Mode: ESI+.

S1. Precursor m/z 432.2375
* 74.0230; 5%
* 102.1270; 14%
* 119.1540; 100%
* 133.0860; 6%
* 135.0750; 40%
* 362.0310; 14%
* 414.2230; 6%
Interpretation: No confident formula. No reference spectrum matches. Retention time: 46.2 min.

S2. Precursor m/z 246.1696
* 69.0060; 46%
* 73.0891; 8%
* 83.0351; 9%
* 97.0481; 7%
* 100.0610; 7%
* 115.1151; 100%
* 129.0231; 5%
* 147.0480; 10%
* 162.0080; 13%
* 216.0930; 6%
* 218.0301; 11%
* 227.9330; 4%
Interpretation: Ion formula probably C12H24NO4+. Some main peaks are unassigned, so the spectrum may be mixed. Retention time: 46.2 min.

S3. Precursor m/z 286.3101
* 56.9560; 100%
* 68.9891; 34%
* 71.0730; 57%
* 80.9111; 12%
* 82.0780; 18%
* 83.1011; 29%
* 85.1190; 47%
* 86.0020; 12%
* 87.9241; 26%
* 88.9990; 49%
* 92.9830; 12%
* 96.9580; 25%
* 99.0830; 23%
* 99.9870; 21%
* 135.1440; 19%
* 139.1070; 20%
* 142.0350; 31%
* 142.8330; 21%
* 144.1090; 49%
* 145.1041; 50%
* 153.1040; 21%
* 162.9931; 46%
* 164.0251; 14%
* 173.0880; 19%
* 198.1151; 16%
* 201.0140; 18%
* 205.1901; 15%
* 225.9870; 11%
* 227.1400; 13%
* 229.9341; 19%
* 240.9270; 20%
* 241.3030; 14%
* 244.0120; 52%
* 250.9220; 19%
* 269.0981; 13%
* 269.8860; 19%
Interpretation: No confident formula. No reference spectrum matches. Retention time: 46.2 min.

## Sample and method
Organism or sample type: Homo sapiens
Instrument: Orbitrap Eclipse
Study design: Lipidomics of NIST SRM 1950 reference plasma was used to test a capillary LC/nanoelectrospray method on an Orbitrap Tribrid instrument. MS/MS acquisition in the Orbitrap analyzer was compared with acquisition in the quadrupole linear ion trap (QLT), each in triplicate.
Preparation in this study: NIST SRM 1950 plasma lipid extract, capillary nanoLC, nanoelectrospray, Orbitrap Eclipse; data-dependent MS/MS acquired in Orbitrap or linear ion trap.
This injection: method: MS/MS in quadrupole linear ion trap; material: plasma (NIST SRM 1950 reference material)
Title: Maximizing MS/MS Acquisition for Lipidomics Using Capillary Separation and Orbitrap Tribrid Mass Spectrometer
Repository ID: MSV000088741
